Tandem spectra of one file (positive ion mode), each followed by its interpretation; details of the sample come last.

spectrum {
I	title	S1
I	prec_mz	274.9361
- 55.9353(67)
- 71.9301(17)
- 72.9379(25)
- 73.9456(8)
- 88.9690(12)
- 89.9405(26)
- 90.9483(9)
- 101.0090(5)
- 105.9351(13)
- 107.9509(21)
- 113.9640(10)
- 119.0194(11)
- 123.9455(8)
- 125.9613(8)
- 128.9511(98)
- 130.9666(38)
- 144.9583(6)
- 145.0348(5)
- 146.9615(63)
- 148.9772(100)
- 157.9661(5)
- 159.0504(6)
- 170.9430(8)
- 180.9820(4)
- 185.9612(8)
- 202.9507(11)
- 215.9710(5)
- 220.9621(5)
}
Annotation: Likely inorganic or metal-containing ion. Collision energy 27.5.

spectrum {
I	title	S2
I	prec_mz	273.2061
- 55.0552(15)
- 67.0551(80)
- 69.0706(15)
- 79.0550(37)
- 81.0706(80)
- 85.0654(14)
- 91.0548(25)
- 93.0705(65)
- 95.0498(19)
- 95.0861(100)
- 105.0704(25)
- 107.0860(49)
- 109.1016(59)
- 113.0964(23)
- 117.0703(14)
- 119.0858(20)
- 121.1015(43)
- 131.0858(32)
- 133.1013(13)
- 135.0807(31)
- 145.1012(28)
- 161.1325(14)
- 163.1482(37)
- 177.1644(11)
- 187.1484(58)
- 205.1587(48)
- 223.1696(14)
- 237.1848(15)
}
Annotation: Tentatively the lipid FA 14:1;O2 methyl ester (C15H28O4, [M+H]+). Collision energy 27.5.
Assigned peaks: 55.0552 = C4H7+; 67.0551 = C5H7+; 69.0706 = C5H9+; 79.0550 = C6H7+; 81.0706 = C6H9+; 85.0654 = C5H9O+; 91.0548 = C7H7+; 93.0705 = C7H9+; 95.0498 = C6H7O+; 95.0861 = C7H11+; 105.0704 = C8H9+; 107.0860 = C8H11+; 109.1016 = C8H13+; 113.0964 = C7H13O+; 117.0703 = C9H9+; 119.0858 = C9H11+; 121.1015 = C9H13+; 131.0858 = C10H11+; 133.1013 = C10H13+; 135.0807 = C9H11O+; 145.1012 = C11H13+; 161.1325 = C12H17+; 163.1482 = C12H19+; 177.1644 = C13H21+; 187.1484 = C14H19+; 205.1587 = C14H21O+; 223.1696 = C14H23O2+; 237.1848 = C15H25O2+

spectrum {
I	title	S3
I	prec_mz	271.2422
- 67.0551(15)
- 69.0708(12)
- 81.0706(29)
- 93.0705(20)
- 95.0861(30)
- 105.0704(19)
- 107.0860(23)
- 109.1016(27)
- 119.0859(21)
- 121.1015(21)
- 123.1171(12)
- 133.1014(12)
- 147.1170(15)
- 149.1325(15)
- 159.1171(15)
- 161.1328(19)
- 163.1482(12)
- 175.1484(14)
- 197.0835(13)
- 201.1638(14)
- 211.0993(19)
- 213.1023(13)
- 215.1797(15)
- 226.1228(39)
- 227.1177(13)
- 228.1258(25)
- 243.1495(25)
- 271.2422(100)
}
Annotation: The ion is C20H31+. Collision energy 27.5.
Assigned peaks: 67.0551 = C5H7+; 69.0708 = C5H9+; 81.0706 = C6H9+; 93.0705 = C7H9+; 95.0861 = C7H11+; 105.0704 = C8H9+; 107.0860 = C8H11+; 109.1016 = C8H13+; 119.0859 = C9H11+; 121.1015 = C9H13+; 123.1171 = C9H15+; 133.1014 = C10H13+; 147.1170 = C11H15+; 149.1325 = C11H17+; 159.1171 = C12H15+; 161.1328 = C12H17+; 163.1482 = C12H19+; 175.1484 = C13H19+; 201.1638 = C15H21+; 215.1797 = C16H23+; 271.2422 = C20H31+ (precursor)

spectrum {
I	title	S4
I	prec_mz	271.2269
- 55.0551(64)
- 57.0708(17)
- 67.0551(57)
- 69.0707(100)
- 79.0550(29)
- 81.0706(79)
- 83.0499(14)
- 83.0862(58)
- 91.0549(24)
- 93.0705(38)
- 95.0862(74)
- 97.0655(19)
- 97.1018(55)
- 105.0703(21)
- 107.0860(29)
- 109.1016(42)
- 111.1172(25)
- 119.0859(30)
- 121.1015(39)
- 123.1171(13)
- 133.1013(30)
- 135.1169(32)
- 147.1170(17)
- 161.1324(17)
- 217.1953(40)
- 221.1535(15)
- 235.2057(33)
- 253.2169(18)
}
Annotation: The ion is C16H31O3+. Class: Fatty Acyls. Collision energy 27.5.
Assigned peaks: 55.0551 = C4H7+; 57.0708 = C4H9+; 67.0551 = C5H7+; 69.0707 = C5H9+; 79.0550 = C6H7+; 81.0706 = C6H9+; 83.0499 = C5H7O+; 83.0862 = C6H11+; 91.0549 = C7H7+; 93.0705 = C7H9+; 95.0862 = C7H11+; 97.0655 = C6H9O+; 97.1018 = C7H13+; 105.0703 = C8H9+; 107.0860 = C8H11+; 109.1016 = C8H13+; 111.1172 = C8H15+; 119.0859 = C9H11+; 121.1015 = C9H13+; 123.1171 = C9H15+; 133.1013 = C10H13+; 135.1169 = C10H15+; 147.1170 = C11H15+; 217.1953 = C16H25+; 235.2057 = C16H27O+; 253.2169 = C16H29O2+

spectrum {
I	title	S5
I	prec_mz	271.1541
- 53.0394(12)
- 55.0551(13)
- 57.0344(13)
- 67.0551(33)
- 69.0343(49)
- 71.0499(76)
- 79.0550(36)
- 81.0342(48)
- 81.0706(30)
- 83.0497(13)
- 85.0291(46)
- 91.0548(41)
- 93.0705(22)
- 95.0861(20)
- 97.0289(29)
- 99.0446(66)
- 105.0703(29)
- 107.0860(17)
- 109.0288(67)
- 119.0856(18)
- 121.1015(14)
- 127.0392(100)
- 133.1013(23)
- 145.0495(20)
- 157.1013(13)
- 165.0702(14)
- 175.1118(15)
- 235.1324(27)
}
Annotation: Ion C14H23O5+, likely [M+H]+ of C14H22O5; structure open. Collision energy 27.5.
Assigned peaks: 53.0394 = C4H5+; 55.0551 = C4H7+; 57.0344 = C3H5O+; 67.0551 = C5H7+; 69.0343 = C4H5O+; 71.0499 = C4H7O+; 79.0550 = C6H7+; 81.0342 = C5H5O+; 81.0706 = C6H9+; 83.0497 = C5H7O+; 85.0291 = C4H5O2+; 91.0548 = C7H7+; 93.0705 = C7H9+; 95.0861 = C7H11+; 97.0289 = C5H5O2+; 99.0446 = C5H7O2+; 105.0703 = C8H9+; 107.0860 = C8H11+; 109.0288 = C6H5O2+; 119.0856 = C9H11+; 121.1015 = C9H13+; 127.0392 = C6H7O3+; 133.1013 = C10H13+; 145.0495 = C6H9O4+; 157.1013 = C12H13+; 175.1118 = C12H15O+

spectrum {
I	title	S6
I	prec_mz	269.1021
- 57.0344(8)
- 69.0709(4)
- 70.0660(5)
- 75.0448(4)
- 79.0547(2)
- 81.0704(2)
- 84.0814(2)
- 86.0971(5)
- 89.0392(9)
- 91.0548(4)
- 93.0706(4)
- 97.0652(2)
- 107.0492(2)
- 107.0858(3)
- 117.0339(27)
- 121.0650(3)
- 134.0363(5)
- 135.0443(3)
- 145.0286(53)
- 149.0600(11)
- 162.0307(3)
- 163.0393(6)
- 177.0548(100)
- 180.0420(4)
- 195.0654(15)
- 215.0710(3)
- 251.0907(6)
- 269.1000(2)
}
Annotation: [M+H]+ of C13H16O6; a weak lead is 1-feruloyl-glycerol, COc1cc(C=CC(=O)OCC(O)CO)ccc1O or something close to it. Class: Cinnamic acids and derivatives. Collision energy 27.5.
Possible structures for C13H16O6 [M+H]+ (probability): 1-feruloyl-glycerol, COc1cc(C=CC(=O)OCC(O)CO)ccc1O 0.42; something else 0.58
Assigned peaks: 57.0344 = C3H5O+; 89.0392 = C7H5+; 91.0548 = C7H7+; 117.0339 = C8H5O+; 145.0286 = C9H5O2+; 149.0600 = C9H9O2+; 163.0393 = C9H7O3+; 177.0548 = C10H9O3+; 195.0654 = C10H11O4+; 269.1000 = C13H17O6+ (precursor)

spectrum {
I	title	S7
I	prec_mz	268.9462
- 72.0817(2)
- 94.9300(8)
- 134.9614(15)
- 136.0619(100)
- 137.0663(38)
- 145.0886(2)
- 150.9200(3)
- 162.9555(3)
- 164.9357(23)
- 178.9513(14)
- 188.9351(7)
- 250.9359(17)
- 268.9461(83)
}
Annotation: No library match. No formula scored well. Mass differences fit H2O to 250.9359. Collision energy 27.5.

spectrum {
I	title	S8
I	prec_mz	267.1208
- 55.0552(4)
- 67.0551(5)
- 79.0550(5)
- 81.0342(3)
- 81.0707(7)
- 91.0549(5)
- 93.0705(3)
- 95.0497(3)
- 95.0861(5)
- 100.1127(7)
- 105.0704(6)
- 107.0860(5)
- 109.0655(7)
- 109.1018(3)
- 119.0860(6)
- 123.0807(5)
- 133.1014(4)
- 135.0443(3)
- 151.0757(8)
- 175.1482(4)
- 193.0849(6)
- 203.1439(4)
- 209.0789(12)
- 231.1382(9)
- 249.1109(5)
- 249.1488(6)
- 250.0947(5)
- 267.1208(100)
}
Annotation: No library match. No formula scored well. Mass differences fit NH3 to 250.0947, H2O to 249.1109. Fragments with one fitting formula: 123.0807 C8H11O+, 109.1018 C8H13+, 109.0655 C7H9O+, 107.0860 C8H11+, 105.0704 C8H9+, 100.1127 C6H14N+, 95.0861 C7H11+, 95.0497 C6H7O+, 93.0705 C7H9+, 91.0549 C7H7+, 81.0342 C5H5O+. Collision energy 27.5.

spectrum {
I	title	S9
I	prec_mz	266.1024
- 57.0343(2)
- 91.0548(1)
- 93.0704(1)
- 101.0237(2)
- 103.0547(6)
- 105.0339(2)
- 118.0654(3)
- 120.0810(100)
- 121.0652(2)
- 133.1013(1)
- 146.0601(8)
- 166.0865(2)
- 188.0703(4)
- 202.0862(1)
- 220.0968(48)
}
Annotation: [M+H]+ of C13H15NO5; best candidate, uncertain: N-succinyl-phenylalanine, O=C(O)CCC(=O)NC(Cc1ccccc1)C(=O)O. Class: Carboxylic acids and derivatives. Collision energy 27.5.
Possible structures for C13H15NO5 [M+H]+ (probability): N-succinyl-phenylalanine, O=C(O)CCC(=O)NC(Cc1ccccc1)C(=O)O 0.60; something else 0.40
Assigned peaks: 103.0547 = C8H7+; 120.0810 = C8H10N+; 146.0601 = C9H8NO+; 220.0968 = C12H14NO3+

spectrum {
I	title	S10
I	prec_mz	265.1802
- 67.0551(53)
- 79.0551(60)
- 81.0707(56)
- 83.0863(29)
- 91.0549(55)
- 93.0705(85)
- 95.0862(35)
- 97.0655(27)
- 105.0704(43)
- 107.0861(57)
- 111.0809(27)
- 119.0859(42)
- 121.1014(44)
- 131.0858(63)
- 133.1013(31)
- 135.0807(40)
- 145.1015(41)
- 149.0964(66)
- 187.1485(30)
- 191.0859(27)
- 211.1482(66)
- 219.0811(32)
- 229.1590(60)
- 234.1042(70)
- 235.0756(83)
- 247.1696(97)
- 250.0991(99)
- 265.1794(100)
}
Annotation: The ion is C16H25O3+. Collision energy 27.5.
Assigned peaks: 67.0551 = C5H7+; 79.0551 = C6H7+; 81.0707 = C6H9+; 83.0863 = C6H11+; 91.0549 = C7H7+; 93.0705 = C7H9+; 95.0862 = C7H11+; 97.0655 = C6H9O+; 105.0704 = C8H9+; 107.0861 = C8H11+; 111.0809 = C7H11O+; 119.0859 = C9H11+; 121.1014 = C9H13+; 131.0858 = C10H11+; 133.1013 = C10H13+; 135.0807 = C9H11O+; 145.1015 = C11H13+; 149.0964 = C10H13O+; 187.1485 = C14H19+; 211.1482 = C16H19+; 229.1590 = C16H21O+; 247.1696 = C16H23O2+; 265.1794 = C16H25O3+ (precursor)

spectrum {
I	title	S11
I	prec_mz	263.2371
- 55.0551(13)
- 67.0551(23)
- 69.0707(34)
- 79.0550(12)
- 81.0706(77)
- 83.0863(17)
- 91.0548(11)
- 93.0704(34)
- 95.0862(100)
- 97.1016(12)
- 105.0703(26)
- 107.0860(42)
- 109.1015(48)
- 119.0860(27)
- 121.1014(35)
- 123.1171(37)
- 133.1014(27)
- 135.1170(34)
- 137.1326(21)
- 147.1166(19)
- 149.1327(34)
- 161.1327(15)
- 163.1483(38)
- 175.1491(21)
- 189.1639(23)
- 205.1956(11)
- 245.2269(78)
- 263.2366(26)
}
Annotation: The ion is C18H31O+. Class: Fatty Acyls. Collision energy 27.5.
Assigned peaks: 55.0551 = C4H7+; 67.0551 = C5H7+; 69.0707 = C5H9+; 79.0550 = C6H7+; 81.0706 = C6H9+; 83.0863 = C6H11+; 91.0548 = C7H7+; 93.0704 = C7H9+; 95.0862 = C7H11+; 97.1016 = C7H13+; 105.0703 = C8H9+; 107.0860 = C8H11+; 109.1015 = C8H13+; 119.0860 = C9H11+; 121.1014 = C9H13+; 123.1171 = C9H15+; 133.1014 = C10H13+; 135.1170 = C10H15+; 137.1326 = C10H17+; 147.1166 = C11H15+; 149.1327 = C11H17+; 161.1327 = C12H17+; 163.1483 = C12H19+; 175.1491 = C13H19+; 189.1639 = C14H21+; 205.1956 = C15H25+; 245.2269 = C18H29+; 263.2366 = C18H31O+ (precursor)

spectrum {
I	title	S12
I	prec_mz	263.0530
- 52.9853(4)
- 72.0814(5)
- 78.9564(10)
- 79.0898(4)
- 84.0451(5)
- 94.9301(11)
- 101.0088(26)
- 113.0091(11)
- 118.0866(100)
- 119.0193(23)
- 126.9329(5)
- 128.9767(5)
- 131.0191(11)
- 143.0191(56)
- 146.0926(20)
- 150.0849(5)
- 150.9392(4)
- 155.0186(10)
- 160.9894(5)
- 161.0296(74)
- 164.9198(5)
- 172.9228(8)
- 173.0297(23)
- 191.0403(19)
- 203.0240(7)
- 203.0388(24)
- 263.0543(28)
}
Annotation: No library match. No formula scored well. Fragments with one fitting formula: 146.0926 C5H12N3O2+, 118.0866 C5H12NO2+, 84.0451 C4H6NO+, 72.0814 C4H10N+. Collision energy 27.5.

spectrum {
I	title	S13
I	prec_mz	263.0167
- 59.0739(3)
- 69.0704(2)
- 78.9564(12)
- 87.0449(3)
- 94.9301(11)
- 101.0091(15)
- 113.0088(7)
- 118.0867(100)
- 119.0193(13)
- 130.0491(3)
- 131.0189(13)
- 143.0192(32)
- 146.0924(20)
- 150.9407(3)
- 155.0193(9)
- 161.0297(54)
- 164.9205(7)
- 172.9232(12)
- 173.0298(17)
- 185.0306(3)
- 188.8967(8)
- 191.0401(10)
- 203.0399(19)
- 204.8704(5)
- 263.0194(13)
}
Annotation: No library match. No formula scored well. Collision energy 27.5.

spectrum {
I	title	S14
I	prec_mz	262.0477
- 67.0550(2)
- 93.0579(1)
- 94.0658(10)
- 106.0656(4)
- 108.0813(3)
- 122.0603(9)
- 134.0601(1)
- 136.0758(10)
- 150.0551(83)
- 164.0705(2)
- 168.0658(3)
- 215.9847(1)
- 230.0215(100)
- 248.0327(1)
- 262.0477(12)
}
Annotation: Ion C9H13NO6P+, likely [M+H]+ of C9H12NO6P; structure open. Collision energy 27.5.
Possible structures (probability): COP(=O)(O)OCc1cnc(C)c(O)c1C=O as [M+H]+ 0.34; COc1c(C)ncc(COP(=O)(O)O)c1C=O as [M+H]+ 0.20; CC(=O)c1c(COP(=O)(O)O)cnc(C)c1O as [M+H]+ 0.10; N-Methyl-Pyridoxal-5'-Phosphate, Cc1c(O)c(C=O)c(COP(=O)(O)O)c[n+]1C as [M]+ 0.04; something else 0.32
Assigned peaks: 94.0658 = C6H8N+; 122.0603 = C7H8NO+; 136.0758 = C8H10NO+; 150.0551 = C8H8NO2+; 230.0215 = C8H9NO5P+; 262.0477 = C9H13NO6P+ (precursor)

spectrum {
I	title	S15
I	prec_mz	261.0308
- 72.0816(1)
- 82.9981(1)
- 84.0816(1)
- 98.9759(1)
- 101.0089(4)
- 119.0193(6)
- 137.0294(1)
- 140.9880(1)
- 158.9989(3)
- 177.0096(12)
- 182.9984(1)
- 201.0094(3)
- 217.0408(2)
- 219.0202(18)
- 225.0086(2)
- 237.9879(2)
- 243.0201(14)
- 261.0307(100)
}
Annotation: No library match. Tentative formulas, best first: C10H10N2NaO3S+, score 0.12. Mass differences fit H2O to 243.0201, C2H2O to 219.0202, CO2 to 217.0408, C2H4O2 to 201.0094. Collision energy 27.5.

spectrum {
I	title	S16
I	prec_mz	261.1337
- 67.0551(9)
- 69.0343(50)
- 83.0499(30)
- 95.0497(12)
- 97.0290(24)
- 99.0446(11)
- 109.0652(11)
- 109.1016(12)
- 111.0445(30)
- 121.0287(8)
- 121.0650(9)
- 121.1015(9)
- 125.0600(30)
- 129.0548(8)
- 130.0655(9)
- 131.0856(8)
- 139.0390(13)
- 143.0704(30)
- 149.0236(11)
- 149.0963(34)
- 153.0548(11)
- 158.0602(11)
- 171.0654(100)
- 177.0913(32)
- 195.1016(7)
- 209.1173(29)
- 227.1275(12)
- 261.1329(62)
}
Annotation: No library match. No formula scored well. Fragments with one fitting formula: 143.0704 C7H11O3+, 130.0655 C9H8N+, 129.0548 C6H9O3+, 125.0600 C7H9O2+, 121.1015 C9H13+, 111.0445 C6H7O2+, 109.1016 C8H13+, 109.0652 C7H9O+, 99.0446 C5H7O2+, 97.0290 C5H5O2+, 95.0497 C6H7O+, 83.0499 C5H7O+. Collision energy 27.5.

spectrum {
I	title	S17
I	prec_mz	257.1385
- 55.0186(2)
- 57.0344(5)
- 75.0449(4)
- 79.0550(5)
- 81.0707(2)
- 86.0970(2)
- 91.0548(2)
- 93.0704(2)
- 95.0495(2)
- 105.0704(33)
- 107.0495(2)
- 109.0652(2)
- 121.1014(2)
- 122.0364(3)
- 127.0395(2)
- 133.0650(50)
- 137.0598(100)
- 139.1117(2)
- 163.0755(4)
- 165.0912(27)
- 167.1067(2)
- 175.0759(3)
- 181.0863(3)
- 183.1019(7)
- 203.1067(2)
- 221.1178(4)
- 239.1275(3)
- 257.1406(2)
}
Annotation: [M+H]+ of C13H20O5; best candidate, uncertain: 2-[4-(3-Hydroxypropyl)-2-methoxyphenoxy]-1,3-propanediol, COc1cc(CCCO)ccc1OC(CO)CO. Class: Phenol ethers. Collision energy 27.5.
Possible structures for C13H20O5 [M+H]+ (probability): 2-[4-(3-Hydroxypropyl)-2-methoxyphenoxy]-1,3-propanediol, COc1cc(CCCO)ccc1OC(CO)CO 0.64; something else 0.36
Assigned peaks: 57.0344 = C3H5O+; 79.0550 = C6H7+; 105.0704 = C8H9+; 133.0650 = C9H9O+; 137.0598 = C8H9O2+; 163.0755 = C10H11O2+; 165.0912 = C10H13O2+; 183.1019 = C10H15O3+; 257.1406 = C13H21O5+ (precursor)

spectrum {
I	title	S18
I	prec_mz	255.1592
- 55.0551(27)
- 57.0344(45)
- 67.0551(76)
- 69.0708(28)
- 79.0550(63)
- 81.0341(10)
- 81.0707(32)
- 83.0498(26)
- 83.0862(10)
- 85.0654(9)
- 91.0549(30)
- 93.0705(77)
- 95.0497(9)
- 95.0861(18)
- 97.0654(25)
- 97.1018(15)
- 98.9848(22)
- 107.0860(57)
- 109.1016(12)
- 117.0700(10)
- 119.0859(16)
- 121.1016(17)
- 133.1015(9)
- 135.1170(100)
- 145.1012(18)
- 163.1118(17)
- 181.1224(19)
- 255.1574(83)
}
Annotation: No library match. No formula scored well. Mass differences fit C6H10O4 to 109.1016. Fragments with one fitting formula: 163.1118 C11H15O+, 135.1170 C10H15+, 133.1015 C10H13+, 121.1016 C9H13+, 119.0859 C9H11+, 109.1016 C8H13+, 107.0860 C8H11+, 97.1018 C7H13+, 97.0654 C6H9O+, 95.0861 C7H11+, 95.0497 C6H7O+, 93.0705 C7H9+, 91.0549 C7H7+, 85.0654 C5H9O+, 83.0862 C6H11+, 83.0498 C5H7O+, 81.0341 C5H5O+. Collision energy 27.5.

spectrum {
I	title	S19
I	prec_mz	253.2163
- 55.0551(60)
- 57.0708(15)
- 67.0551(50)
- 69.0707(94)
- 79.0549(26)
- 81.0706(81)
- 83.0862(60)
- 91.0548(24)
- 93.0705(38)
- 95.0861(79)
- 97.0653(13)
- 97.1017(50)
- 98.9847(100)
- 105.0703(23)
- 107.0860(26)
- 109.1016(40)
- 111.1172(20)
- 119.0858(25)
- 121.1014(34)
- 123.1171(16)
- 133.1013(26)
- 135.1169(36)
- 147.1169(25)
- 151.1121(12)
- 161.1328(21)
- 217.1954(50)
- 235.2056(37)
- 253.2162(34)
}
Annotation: The ion is C16H29O2+. Collision energy 27.5.
Assigned peaks: 55.0551 = C4H7+; 57.0708 = C4H9+; 67.0551 = C5H7+; 69.0707 = C5H9+; 79.0549 = C6H7+; 81.0706 = C6H9+; 83.0862 = C6H11+; 91.0548 = C7H7+; 93.0705 = C7H9+; 95.0861 = C7H11+; 97.0653 = C6H9O+; 97.1017 = C7H13+; 105.0703 = C8H9+; 107.0860 = C8H11+; 109.1016 = C8H13+; 111.1172 = C8H15+; 119.0858 = C9H11+; 121.1014 = C9H13+; 123.1171 = C9H15+; 133.1013 = C10H13+; 135.1169 = C10H15+; 151.1121 = C10H15O+; 217.1954 = C16H25+; 235.2056 = C16H27O+; 253.2162 = C16H29O2+ (precursor)

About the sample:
Species named by the depositors: Begonia cucullata
Mass spectrometer: Q Exactive
Project: Reference metabolome of Begonia cucullata, several tissues, redundant spectra removed
